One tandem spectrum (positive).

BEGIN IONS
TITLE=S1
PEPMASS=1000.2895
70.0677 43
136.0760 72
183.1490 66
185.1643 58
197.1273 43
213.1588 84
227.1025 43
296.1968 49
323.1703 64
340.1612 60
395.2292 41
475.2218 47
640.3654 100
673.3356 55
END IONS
No formula scored well. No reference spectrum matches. RT = 288 s

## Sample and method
Source given for the study: food metagenome
Acquired on: maXis
Preparation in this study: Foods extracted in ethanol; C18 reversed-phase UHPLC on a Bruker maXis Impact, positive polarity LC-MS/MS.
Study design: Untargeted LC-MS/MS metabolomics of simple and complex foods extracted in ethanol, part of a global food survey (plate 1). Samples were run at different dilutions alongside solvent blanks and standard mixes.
Material: food
Method: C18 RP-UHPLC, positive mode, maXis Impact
Extract: ethanol
Dose: 10x dilution
Project: FOOD Project - Plate 1
